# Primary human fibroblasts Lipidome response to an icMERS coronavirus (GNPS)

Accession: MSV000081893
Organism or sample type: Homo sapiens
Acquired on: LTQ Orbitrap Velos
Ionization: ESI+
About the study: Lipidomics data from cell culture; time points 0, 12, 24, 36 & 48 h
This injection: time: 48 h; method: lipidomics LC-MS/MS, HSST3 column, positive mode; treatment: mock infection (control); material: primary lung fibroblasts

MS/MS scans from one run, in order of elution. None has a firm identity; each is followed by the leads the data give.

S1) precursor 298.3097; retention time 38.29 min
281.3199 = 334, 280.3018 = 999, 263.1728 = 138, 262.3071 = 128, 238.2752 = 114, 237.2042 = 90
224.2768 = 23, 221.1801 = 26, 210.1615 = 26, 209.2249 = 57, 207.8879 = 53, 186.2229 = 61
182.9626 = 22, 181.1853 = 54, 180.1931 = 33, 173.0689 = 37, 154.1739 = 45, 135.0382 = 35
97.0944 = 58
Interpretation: Best ion formula, uncertain: C19H40NO+.

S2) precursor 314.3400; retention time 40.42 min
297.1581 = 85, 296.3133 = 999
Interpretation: Best ion formula, uncertain: C20H44NO+. A better scan would help confirm this.

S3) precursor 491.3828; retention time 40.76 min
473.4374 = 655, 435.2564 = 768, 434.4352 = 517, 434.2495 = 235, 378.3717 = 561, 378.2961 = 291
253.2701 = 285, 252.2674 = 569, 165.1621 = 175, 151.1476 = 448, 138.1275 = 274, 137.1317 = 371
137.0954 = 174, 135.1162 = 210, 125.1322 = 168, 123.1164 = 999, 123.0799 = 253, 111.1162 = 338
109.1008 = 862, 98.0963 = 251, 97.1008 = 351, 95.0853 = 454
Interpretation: Fragments with one fitting formula: 151.1476 C11H19+, 138.1275 C9H16N+, 137.1317 C10H17+, 135.1162 C10H15+, 125.1322 C9H17+, 123.1164 C9H15+, 111.1162 C8H15+, 109.1008 C8H13+, 98.0963 C6H12N+, 97.1008 C7H13+, 95.0853 C7H11+.

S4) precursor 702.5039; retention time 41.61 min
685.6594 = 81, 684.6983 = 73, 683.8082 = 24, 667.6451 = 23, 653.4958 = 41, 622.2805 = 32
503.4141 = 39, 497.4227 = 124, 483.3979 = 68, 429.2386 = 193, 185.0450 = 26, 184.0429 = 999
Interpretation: Best ion formula, uncertain: C38H73NO8P+. A better scan would help confirm this.
Fragment ions: 429.2386 C22H38O6P+

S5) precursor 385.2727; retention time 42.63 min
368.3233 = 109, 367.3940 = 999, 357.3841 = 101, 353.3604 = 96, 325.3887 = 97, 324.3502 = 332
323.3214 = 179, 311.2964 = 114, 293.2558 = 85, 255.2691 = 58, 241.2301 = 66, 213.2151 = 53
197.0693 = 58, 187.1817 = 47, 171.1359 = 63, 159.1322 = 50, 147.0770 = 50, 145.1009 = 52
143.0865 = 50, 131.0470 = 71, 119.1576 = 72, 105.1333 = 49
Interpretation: Ion formula C25H37O3+; adduct and structure open. A better scan would help confirm this. Much of the strong signal is not assigned to this ion.

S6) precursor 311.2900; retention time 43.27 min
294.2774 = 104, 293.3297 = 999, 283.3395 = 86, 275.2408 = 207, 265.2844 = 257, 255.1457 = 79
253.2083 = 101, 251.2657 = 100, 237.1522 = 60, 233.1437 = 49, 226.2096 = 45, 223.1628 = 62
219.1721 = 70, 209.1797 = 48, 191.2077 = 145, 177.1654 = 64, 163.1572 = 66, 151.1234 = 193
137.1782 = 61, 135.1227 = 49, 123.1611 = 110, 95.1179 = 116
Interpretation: Mass differences fit CH2O2 to 265.2844.

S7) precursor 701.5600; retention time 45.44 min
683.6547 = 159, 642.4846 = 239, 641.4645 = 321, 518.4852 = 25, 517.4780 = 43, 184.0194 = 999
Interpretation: Best ion formula, uncertain: C39H78N2O6P+. A better scan would help confirm this.

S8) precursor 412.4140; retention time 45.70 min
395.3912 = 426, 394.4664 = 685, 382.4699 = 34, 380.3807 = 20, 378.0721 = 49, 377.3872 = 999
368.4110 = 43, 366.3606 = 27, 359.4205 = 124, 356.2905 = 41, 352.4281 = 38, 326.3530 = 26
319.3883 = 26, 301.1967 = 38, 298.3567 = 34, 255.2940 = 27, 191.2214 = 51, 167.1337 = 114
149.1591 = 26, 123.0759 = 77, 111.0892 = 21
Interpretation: Best ion formula, uncertain: C26H54NO2+. Much of the strong signal is not assigned to this ion.

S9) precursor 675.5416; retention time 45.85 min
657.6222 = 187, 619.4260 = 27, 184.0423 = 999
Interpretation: Best ion formula, uncertain: C37H76N2O6P+.

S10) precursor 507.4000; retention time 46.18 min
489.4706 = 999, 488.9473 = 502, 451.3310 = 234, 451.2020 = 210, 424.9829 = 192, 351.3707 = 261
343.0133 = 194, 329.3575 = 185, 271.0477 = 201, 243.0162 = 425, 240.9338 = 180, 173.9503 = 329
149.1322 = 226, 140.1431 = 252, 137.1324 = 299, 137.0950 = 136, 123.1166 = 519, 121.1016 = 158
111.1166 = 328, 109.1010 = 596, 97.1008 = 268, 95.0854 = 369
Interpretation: Fragments with one fitting formula: 149.1322 C11H17+, 140.1431 C9H18N+, 137.1324 C10H17+, 123.1166 C9H15+, 121.1016 C9H13+, 111.1166 C8H15+, 109.1010 C8H13+, 97.1008 C7H13+, 95.0854 C7H11+.

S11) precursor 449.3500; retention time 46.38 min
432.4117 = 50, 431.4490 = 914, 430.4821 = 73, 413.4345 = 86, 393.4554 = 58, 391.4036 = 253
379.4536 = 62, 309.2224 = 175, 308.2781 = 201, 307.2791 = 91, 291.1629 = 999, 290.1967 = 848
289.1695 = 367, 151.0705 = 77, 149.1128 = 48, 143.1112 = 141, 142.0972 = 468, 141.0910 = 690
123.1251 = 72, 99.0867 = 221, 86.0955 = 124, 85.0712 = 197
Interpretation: Fragments with one fitting formula: 141.0910 C8H13O2+, 86.0955 C5H12N+.

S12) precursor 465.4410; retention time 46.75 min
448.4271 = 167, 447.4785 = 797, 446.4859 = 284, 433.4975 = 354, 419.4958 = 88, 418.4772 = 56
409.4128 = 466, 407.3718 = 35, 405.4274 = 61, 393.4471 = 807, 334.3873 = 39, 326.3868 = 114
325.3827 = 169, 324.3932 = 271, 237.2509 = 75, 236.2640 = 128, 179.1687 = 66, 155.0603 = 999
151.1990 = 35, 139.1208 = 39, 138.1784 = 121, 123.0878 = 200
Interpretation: Best ion formula, uncertain: C29H57N2O2+. This ion alone may not settle the call.

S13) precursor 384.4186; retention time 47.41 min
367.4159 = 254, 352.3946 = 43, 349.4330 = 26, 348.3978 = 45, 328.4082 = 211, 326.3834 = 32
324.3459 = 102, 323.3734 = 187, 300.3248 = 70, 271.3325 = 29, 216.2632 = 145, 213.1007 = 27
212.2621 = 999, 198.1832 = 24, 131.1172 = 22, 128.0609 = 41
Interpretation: Best ion formula, uncertain: C25H54NO+. Much of the strong signal is not assigned to this ion.

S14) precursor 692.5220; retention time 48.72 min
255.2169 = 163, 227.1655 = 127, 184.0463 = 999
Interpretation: Best ion formula, uncertain: C37H75NO8P+. A better scan would help confirm this.

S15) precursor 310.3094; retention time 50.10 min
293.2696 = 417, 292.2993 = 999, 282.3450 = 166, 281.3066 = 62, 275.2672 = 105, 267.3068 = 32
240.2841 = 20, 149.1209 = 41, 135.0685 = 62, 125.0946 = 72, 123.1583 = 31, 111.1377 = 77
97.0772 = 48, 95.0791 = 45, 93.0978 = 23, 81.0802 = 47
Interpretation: Best ion formula, uncertain: C20H40NO+.
Fragment ions: 292.2993 C20H38N+

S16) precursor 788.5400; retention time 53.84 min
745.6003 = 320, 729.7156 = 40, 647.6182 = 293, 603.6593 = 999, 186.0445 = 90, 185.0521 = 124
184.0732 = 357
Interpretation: Best ion formula, uncertain: C42H79NO10P+. Much of the strong signal is not assigned to this ion.

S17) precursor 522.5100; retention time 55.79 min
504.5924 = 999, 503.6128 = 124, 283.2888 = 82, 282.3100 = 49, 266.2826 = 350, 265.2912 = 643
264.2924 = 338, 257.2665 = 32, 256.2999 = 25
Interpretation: Best ion formula, uncertain: C34H66NO2+. What was isolated is the M+2 isotope of that ion.

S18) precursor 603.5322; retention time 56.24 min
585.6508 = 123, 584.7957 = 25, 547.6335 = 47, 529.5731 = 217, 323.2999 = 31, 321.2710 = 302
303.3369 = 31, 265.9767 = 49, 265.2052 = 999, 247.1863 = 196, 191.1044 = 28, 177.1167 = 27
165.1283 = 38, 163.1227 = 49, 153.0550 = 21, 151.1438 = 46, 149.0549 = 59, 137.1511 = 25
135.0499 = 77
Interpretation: Best ion formula, uncertain: C39H71O4+. Much of the strong signal is not assigned to this ion.

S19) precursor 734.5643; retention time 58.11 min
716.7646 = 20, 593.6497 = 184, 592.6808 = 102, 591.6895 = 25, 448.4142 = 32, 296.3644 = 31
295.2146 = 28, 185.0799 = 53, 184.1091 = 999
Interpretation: Tentatively the lipid PC 32:0 (C40H80NO8P, [M+H]+).
Fragment ions: 185.0799 C9H13O4+; 184.1091 C6H19NO3P+

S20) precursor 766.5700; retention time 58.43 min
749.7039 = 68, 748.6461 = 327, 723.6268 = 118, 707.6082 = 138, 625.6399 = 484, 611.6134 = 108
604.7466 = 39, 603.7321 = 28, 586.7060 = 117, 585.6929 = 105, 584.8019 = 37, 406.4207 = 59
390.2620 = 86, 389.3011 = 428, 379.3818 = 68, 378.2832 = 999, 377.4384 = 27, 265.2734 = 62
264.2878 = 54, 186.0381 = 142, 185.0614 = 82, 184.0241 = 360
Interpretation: Best ion formula, uncertain: C44H81NO7P+.

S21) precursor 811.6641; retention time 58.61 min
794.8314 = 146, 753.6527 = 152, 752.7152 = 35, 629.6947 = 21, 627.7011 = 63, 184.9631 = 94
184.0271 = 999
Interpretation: Best ion formula, uncertain: C47H92N2O6P+. A better scan would help confirm this.

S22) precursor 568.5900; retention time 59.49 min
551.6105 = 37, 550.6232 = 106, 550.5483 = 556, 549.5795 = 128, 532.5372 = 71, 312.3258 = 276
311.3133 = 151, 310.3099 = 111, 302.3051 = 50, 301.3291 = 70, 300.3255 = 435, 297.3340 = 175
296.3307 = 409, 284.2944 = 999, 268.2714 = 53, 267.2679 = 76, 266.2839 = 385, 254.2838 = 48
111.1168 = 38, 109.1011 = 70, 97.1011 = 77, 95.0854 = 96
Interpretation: Fragments with one fitting formula: 109.1011 C8H13+, 97.1011 C7H13+, 95.0854 C7H11+.
